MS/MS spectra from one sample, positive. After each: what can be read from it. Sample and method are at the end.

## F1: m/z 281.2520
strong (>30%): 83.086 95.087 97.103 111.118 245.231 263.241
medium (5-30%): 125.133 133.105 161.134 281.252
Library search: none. No confident formula. Losses from the precursor: H2O to 263.241, 2 H2O to 245.231. Retention time: 431 s.

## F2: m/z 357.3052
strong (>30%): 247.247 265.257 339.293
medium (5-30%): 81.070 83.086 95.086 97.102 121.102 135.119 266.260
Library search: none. No confident formula. Losses from the precursor: H2O to 339.293. By mass alone: 121.102 C9H13+, 97.102 C7H13+, 95.086 C7H11+, 83.086 C6H11+, 81.070 C6H9+. Retention time: 431 s.

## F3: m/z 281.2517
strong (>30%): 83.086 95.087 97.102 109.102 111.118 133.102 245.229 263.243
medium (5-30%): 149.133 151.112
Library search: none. No confident formula. Losses from the precursor: 2 H2O to 245.229. Retention time: 431 s.

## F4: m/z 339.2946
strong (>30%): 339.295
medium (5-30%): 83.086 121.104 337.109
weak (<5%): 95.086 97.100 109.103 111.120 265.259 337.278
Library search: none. No confident formula. By mass alone: 95.086 C7H11+, 83.086 C6H11+. Retention time: 431 s.

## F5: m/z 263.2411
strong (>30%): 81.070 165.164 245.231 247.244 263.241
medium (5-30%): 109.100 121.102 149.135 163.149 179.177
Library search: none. No confident formula. Losses from the precursor: H2O to 245.231. Retention time: 432 s.

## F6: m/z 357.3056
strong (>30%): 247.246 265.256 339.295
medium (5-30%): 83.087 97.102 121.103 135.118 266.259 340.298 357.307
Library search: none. No confident formula. Losses from the precursor: H2O to 339.295. By mass alone: 97.102 C7H13+, 83.087 C6H11+. Retention time: 432 s.

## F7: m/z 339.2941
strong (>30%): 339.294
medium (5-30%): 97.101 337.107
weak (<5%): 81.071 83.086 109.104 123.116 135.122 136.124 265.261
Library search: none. No confident formula. By mass alone: 97.101 C7H13+, 83.086 C6H11+, 81.071 C6H9+. Retention time: 432 s.

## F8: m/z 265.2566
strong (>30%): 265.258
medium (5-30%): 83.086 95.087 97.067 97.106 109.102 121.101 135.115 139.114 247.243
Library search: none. No confident formula. Retention time: 432 s.

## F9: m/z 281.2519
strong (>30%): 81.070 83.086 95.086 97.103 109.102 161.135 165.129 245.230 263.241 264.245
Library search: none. No confident formula. Losses from the precursor: H2O to 263.241, 2 H2O to 245.230. By mass alone: 81.070 C6H9+. Retention time: 432 s.

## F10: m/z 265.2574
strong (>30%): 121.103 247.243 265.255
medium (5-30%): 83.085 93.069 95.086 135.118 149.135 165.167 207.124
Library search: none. No confident formula. Retention time: 433 s.

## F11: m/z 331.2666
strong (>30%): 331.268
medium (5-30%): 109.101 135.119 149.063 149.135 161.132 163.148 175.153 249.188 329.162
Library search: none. No confident formula. By mass alone: 109.101 C8H13+. Retention time: 434 s.

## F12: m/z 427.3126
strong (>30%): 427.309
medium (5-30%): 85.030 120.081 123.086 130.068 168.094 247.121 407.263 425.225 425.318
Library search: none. No confident formula. By mass alone: 120.081 C8H10N+, 85.030 C4H5O2+. Retention time: 437 s.

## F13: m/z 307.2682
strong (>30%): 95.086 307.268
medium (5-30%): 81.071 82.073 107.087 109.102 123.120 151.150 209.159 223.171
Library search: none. No confident formula. By mass alone: 107.087 C8H11+, 95.086 C7H11+, 81.071 C6H9+. Retention time: 443 s.

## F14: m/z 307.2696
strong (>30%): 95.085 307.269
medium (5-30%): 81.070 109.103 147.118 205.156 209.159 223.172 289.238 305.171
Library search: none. No confident formula. By mass alone: 81.070 C6H9+. Retention time: 444 s.

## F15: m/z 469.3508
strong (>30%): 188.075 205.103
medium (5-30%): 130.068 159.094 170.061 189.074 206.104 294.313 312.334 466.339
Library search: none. No confident formula. Retention time: 445 s.

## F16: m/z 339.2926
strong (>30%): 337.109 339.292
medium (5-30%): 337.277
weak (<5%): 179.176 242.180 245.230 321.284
Tentative composition C21H39O3+. This scan alone may not settle the call. Retention time: 445 s.

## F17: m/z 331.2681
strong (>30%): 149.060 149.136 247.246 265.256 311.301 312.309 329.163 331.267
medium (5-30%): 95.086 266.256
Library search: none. No confident formula. By mass alone: 95.086 C7H11+. Retention time: 447 s.

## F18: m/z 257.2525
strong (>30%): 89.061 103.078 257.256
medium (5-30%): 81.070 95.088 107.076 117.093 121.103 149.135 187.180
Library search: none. No confident formula. Retention time: 447 s.

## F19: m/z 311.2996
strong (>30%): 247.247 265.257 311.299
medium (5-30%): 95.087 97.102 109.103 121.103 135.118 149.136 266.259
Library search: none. No confident formula. Losses from the precursor: C2H6O to 265.257. By mass alone: 109.103 C8H13+, 97.102 C7H13+, 95.087 C7H11+. Retention time: 448 s.

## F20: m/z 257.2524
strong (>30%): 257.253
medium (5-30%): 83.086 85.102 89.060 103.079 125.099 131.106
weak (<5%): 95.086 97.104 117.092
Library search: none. No confident formula. Retention time: 448 s.

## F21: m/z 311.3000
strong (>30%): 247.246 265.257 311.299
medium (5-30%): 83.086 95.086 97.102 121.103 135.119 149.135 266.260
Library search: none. No confident formula. Losses from the precursor: C2H6O to 265.257. By mass alone: 97.102 C7H13+, 95.086 C7H11+, 83.086 C6H11+. Retention time: 449 s.

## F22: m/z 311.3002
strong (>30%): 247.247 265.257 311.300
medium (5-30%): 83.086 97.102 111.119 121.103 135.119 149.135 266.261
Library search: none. No confident formula. Losses from the precursor: C2H6O to 265.257. By mass alone: 97.102 C7H13+, 83.086 C6H11+. Retention time: 450 s.

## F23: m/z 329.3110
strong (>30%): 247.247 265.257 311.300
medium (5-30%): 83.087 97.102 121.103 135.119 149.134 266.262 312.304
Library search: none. No confident formula. Losses from the precursor: H2O to 311.300. By mass alone: 97.102 C7H13+, 83.087 C6H11+. Retention time: 450 s.

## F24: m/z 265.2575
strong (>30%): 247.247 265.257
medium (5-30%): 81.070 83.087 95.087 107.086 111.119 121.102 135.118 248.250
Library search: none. No confident formula. Losses from the precursor: H2O to 247.247. Retention time: 450 s.

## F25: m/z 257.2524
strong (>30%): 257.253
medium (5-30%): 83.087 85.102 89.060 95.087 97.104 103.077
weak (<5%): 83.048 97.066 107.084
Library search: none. No confident formula. Retention time: 450 s.

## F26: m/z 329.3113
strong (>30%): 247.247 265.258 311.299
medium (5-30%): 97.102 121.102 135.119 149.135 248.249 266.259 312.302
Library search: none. No confident formula. Losses from the precursor: H2O to 311.299. By mass alone: 121.102 C9H13+, 97.102 C7H13+. Retention time: 451 s.

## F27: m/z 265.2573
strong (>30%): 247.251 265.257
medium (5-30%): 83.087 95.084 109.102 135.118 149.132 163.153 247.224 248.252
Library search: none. No confident formula. Retention time: 451 s.

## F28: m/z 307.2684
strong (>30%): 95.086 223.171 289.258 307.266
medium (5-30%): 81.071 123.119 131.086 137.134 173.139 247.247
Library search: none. No confident formula. Losses from the precursor: H2O to 289.258, C2H4O2 to 247.247. By mass alone: 95.086 C7H11+, 81.071 C6H9+. Retention time: 453 s.

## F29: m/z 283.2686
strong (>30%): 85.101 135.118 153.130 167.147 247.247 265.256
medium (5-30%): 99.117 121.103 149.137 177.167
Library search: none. No confident formula. Losses from the precursor: 2 H2O to 247.247. Retention time: 454 s.

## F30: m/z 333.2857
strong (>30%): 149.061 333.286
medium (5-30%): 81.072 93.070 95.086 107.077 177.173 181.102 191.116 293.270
Tentative composition C19H38N2NaO+. Another ion of the same compound would help confirm this. Retention time: 455 s.

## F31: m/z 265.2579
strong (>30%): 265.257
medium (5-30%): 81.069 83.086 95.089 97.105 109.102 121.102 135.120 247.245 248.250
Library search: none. No confident formula. Retention time: 456 s.

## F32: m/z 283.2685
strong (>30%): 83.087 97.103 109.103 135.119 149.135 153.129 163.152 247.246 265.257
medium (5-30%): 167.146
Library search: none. No confident formula. Losses from the precursor: H2O to 265.257, 2 H2O to 247.246. Retention time: 456 s.

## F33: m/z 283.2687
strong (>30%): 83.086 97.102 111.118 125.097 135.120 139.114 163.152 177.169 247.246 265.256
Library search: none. No confident formula. Losses from the precursor: 2 H2O to 247.246. By mass alone: 83.086 C6H11+. Retention time: 457 s.

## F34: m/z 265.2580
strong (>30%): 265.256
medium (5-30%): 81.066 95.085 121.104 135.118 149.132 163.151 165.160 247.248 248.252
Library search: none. No confident formula. Losses from the precursor: H2O to 247.248. Retention time: 457 s.

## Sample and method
Sample origin: Homo sapiens
MS platform: impact
Preparation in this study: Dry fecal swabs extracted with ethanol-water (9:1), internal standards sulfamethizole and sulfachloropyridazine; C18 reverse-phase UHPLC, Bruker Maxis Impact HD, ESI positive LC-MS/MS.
Sample: time: day 6; clinical group: healthy; material: feces; method: C18 reverse phase, ESI positive, Maxis Impact HD; extract: ethanol-water (9:1)
Project: Malawi Legume Study
MassIVE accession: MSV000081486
